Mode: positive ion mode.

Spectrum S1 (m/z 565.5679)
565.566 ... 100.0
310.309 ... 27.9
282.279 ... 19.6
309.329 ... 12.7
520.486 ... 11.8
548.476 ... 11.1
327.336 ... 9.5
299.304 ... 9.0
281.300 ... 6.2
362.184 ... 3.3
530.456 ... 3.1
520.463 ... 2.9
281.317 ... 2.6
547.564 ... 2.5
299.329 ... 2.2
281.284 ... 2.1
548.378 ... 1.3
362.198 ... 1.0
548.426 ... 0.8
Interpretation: Ion formula probably C36H73N2O2+. (p = 0.76). tR 466 s.
Candidates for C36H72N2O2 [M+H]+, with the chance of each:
  N-[2-(hexadecanoylamino)ethyl]octadecanamide, CCCCCCCCCCCCCCCCCC(=O)NCCNC(=O)CCCCCCCCCCCCCCC, p=31%
  N-[4-(hexadecanoylamino)butyl]hexadecanamide, CCCCCCCCCCCCCCCC(=O)NCCCCNC(=O)CCCCCCCCCCCCCCC, p=11%
  other, p=58%
Fragment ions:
  565.566: C36H73N2O2+ precursor
  327.336: C20H43N2O+
  310.309: C20H40NO+
  299.329: C20H43O+
  299.304: C18H39N2O+
  282.279: C18H36NO+
  281.284: C19H37O+

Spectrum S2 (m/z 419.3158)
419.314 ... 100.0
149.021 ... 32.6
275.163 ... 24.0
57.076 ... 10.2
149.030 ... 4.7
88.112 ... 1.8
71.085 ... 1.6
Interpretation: The ion is C26H43O4+. A better scan would help confirm this. tR 468 s.

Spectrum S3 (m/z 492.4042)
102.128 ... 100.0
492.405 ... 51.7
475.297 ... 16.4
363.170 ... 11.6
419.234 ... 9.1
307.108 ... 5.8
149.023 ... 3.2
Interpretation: Small ions: 102.128 C6H16N+. Candidate ion formulas, none certain: C30H54NO4+ (46% of fragment height). Top candidate: [M+H]+ of C30H53NO4. tR 471 s.

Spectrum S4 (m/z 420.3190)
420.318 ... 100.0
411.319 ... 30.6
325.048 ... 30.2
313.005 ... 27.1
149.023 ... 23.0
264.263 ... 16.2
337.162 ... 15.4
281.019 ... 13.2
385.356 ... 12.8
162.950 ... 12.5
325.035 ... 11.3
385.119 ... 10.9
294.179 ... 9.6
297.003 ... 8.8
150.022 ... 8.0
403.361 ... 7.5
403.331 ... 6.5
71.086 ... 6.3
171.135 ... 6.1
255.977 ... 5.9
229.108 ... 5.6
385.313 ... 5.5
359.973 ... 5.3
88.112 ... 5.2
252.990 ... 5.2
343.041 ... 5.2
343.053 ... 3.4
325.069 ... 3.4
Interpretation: Small ions: 88.112 C5H14N+, 71.086 C5H11+. tR 476 s.

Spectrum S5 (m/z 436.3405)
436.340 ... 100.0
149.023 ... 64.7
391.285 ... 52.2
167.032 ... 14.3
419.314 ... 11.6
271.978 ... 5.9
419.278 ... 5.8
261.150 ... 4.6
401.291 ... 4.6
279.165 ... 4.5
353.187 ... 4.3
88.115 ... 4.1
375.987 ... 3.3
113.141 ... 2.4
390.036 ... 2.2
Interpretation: Ion formula probably C26H46NO4+. A better scan would help confirm this. (p = 0.75). tR 476 s.
Fragment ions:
  436.340: C26H46NO4+ precursor
  419.314: C26H43O4+ loss of NH3
  391.285: C24H39O4+ loss of C2H7N
  149.023: C8H5O3+

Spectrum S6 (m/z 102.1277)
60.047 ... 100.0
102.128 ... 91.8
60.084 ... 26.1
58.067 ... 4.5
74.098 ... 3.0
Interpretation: Ion formula probably C6H16N+. Some main peaks are unassigned, so the spectrum may be mixed. tR 478 s.

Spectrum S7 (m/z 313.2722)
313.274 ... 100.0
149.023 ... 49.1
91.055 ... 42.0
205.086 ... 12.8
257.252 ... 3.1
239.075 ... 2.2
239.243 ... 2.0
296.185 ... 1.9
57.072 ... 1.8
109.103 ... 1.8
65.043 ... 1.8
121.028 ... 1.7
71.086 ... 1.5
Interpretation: Ion formula probably C19H37O3+. A better scan would help confirm this. tR 480 s.

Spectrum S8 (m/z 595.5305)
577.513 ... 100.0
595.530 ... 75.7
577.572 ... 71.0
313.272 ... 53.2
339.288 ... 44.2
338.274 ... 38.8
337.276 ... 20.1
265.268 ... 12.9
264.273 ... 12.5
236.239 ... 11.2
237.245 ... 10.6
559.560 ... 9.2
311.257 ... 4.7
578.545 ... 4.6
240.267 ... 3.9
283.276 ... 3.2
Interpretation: Ion formula probably C37H71O5+. This ion alone may not settle the call. tR 481 s.

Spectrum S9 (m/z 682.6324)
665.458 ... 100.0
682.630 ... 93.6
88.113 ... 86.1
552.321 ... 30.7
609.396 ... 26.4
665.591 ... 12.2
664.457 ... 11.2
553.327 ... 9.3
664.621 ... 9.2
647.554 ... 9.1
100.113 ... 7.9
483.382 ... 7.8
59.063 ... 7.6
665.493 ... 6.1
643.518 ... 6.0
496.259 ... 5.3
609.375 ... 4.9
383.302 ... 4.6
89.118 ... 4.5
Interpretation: The ion is C42H84NO5+. tR 482 s.

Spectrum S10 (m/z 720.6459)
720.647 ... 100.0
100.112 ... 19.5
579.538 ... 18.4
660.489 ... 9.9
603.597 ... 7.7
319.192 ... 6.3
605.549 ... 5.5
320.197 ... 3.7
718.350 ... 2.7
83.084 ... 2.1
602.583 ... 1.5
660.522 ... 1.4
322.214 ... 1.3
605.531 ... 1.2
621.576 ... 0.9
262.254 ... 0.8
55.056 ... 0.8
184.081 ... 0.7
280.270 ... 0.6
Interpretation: Ion formula probably C45H86NO5+. A better scan would help confirm this. tR 488 s.

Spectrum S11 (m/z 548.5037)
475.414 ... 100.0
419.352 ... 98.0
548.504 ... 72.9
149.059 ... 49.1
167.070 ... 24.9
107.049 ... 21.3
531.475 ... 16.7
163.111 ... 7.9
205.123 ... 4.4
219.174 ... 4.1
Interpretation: [M+NH4]+ of C35H62O3; probably Irganox 1076, CCCCCCCCCCCCCCCCCCOC(=O)CCc1cc(C(C)(C)C)c(O)c(C(C)(C)C)c1 or a near isomer. Likely class: Fatty Acyls. (p = 0.87). tR 491 s.
Candidates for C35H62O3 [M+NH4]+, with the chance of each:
  Irganox 1076, CCCCCCCCCCCCCCCCCCOC(=O)CCc1cc(C(C)(C)C)c(O)c(C(C)(C)C)c1, p=39%
  octadecyl 3-(2,3-ditert-butyl-4-hydroxyphenyl)propanoate, CCCCCCCCCCCCCCCCCCOC(=O)CCc1ccc(O)c(C(C)(C)C)c1C(C)(C)C, p=3%
  other, p=58%
Fragment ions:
  548.504: C35H66NO3+ precursor
  531.475: C35H63O3+ loss of NH3
  475.414: C31H55O3+ loss of C4H11N
  419.352: C27H47O3+ loss of C8H19N
  219.174: C15H23O+
  205.123: C13H17O2+
  167.070: C9H11O3+
  163.111: C11H15O+
  149.059: C9H9O2+
  107.049: C7H7O+

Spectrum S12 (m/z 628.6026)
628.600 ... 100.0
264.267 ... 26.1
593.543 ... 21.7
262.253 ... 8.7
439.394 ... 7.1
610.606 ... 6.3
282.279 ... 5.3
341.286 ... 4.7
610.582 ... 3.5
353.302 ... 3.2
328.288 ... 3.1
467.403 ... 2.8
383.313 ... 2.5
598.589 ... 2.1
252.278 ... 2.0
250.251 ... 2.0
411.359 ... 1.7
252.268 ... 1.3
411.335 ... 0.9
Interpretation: The ion is C42H78NO2+. A better scan would help confirm this. tR 491 s.

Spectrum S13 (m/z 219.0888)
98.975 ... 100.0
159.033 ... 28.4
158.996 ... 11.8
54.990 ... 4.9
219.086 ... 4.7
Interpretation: Reads as metal adduct ion. (p = 0.71). tR 496 s.

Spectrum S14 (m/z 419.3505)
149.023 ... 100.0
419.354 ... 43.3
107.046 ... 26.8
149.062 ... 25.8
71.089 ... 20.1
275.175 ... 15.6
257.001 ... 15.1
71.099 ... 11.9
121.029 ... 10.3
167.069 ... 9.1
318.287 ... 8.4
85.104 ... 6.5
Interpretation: Ion formula probably C27H47O3+. Possibly formed in the source. tR 496 s.

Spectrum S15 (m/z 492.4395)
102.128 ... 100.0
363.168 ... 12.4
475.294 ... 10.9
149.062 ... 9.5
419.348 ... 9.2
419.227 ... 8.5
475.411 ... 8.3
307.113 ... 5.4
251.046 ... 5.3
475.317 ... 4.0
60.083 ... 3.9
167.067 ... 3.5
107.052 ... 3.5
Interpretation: Small ions: 102.128 C6H16N+. Candidate ion formulas, none certain: C31H58NO3+ (26% of fragment height). tR 496 s.

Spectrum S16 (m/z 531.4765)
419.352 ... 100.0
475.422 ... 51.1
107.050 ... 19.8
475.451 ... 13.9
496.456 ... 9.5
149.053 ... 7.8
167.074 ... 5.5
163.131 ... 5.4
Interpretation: [M+H]+ of C35H62O3; a weak lead is Irganox 1076, CCCCCCCCCCCCCCCCCCOC(=O)CCc1cc(C(C)(C)C)c(O)c(C(C)(C)C)c1 or something close to it. (p = 0.51). tR 496 s.
Candidates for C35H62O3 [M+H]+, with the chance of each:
  Irganox 1076, CCCCCCCCCCCCCCCCCCOC(=O)CCc1cc(C(C)(C)C)c(O)c(C(C)(C)C)c1, p=51%
  octadecyl 3-(2,6-ditert-butyl-4-hydroxyphenyl)propanoate, CCCCCCCCCCCCCCCCCCOC(=O)CCc1c(C(C)(C)C)cc(O)cc1C(C)(C)C, p=9%
  octadecyl 3-(2,5-ditert-butyl-4-hydroxyphenyl)propanoate, CCCCCCCCCCCCCCCCCCOC(=O)CCc1cc(C(C)(C)C)c(O)cc1C(C)(C)C, p=3%
  other, p=37%
Fragment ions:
  475.451: C32H59O2+ loss of C3H4O
  419.352: C27H47O3+ loss of C8H16
  107.050: C7H7O+

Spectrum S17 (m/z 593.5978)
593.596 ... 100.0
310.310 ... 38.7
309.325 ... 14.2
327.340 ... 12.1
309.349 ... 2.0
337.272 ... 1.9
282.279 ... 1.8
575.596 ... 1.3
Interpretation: [M+H]+ of C38H76N2O2; probably CCCCCCCCCCCCCCCCCC(=O)NCCNC(=O)CCCCCCCCCCCCCCCCC or a near isomer. Likely class: Fatty Acyls. (p = 0.74). tR 497 s.
Candidates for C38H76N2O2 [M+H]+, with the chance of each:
  CCCCCCCCCCCCCCCCCC(=O)NCCNC(=O)CCCCCCCCCCCCCCCCC, p=74%
  other, p=26%
Fragment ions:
  593.596: C38H77N2O2+ precursor
  310.310: C20H40NO+
  309.325: C20H41N2+
  282.279: C18H36NO+

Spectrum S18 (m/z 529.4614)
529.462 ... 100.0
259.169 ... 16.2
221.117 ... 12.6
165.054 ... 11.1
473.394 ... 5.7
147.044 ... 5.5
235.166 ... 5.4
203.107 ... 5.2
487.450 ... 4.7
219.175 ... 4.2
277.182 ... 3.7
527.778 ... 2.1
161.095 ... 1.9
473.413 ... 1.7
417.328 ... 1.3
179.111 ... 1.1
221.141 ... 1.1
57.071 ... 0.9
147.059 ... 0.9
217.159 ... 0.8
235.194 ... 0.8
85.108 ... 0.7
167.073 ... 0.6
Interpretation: [M+H]+ of C35H60O3; a weak lead is CCCCCCCCCCCCCCCCCCOC(=O)C=Cc1cc(C(C)(C)C)c(O)c(C(C)(C)C)c1 or something close to it. (p = 0.64). tR 506 s.
Candidates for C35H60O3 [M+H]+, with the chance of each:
  CCCCCCCCCCCCCCCCCCOC(=O)C=Cc1cc(C(C)(C)C)c(O)c(C(C)(C)C)c1, p=64%
  other, p=36%
Fragment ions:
  529.462: C35H61O3+ precursor
  487.450: C33H59O2+ loss of C2H2O
  259.169: C17H23O2+
  221.117: C13H17O3+
  219.175: C15H23O+
  217.159: C15H21O+
  203.107: C13H15O2+
  165.054: C9H9O3+
  147.044: C9H7O2+

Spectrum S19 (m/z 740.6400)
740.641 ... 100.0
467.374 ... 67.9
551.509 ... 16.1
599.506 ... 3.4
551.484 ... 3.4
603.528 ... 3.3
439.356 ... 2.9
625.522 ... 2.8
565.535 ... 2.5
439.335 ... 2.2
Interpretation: Ion formula probably C44H86NO7+. tR 507 s.
Fragment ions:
  740.641: C44H86NO7+ precursor
  467.374: C28H51O5+

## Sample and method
Organism or sample type: Homo sapiens
Material: plasma
Dataset: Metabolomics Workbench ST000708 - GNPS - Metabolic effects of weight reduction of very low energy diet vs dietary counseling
